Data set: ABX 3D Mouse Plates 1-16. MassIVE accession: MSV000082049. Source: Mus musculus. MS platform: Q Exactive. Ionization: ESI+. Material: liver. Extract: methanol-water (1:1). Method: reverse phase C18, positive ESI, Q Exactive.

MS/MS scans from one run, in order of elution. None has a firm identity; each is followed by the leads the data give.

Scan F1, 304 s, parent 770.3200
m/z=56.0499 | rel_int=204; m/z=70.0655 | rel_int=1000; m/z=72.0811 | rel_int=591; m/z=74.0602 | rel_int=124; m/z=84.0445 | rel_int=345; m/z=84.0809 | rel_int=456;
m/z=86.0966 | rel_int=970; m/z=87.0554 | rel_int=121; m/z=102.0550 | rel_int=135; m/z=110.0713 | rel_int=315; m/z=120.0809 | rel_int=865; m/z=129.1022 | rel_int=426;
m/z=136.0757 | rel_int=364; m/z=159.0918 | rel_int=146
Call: Low-mass fragments fit 159.0918 C10H11N2+, 120.0809 C8H10N+, 110.0713 C5H8N3+, 102.0550 C4H8NO2+, 87.0554 C3H7N2O+, 86.0966 C5H12N+, 84.0809 C5H10N+, 84.0445 C4H6NO+, 74.0602 C3H8NO+, 72.0811 C4H10N+, 70.0655 C4H8N+, 56.0499 C3H6N+. Possible markers: 120.0809 (phenylalanine immonium), 110.0713 (histidine immonium), 86.0966 (leucine or isoleucine immonium).

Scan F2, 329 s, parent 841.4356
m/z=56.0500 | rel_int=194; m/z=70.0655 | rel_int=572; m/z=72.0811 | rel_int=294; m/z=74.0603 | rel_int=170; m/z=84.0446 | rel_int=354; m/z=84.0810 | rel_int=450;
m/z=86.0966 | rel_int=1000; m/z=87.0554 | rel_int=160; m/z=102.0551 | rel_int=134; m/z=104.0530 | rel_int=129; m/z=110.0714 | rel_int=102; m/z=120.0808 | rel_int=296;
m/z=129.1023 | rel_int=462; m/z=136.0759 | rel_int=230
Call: Low-mass fragments fit 136.0759 C8H10NO+, 129.1023 C6H13N2O+, 120.0808 C8H10N+, 110.0714 C5H8N3+, 102.0551 C4H8NO2+, 87.0554 C3H7N2O+, 86.0966 C5H12N+, 84.0810 C5H10N+, 84.0446 C4H6NO+, 74.0603 C3H8NO+, 72.0811 C4H10N+, 70.0655 C4H8N+, 56.0500 C3H6N+. Possible markers: 136.0759 (tyrosine immonium), 120.0808 (phenylalanine immonium), 86.0966 (leucine or isoleucine immonium).

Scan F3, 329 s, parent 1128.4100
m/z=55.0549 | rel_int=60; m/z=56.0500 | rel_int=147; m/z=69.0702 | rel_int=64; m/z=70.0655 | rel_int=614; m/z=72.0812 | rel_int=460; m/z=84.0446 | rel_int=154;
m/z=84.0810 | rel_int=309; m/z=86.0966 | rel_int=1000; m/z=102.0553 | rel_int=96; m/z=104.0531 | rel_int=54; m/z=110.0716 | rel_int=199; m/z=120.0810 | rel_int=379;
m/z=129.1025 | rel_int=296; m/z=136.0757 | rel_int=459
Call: Low-mass fragments fit 129.1025 C6H13N2O+, 120.0810 C8H10N+, 102.0553 C4H8NO2+, 86.0966 C5H12N+, 84.0810 C5H10N+, 84.0446 C4H6NO+, 72.0812 C4H10N+, 70.0655 C4H8N+, 69.0702 C5H9+, 56.0500 C3H6N+, 55.0549 C4H7+. Possible markers: 120.0810 (phenylalanine immonium), 86.0966 (leucine or isoleucine immonium), 84.0810 (lysine or pipecolate immonium).
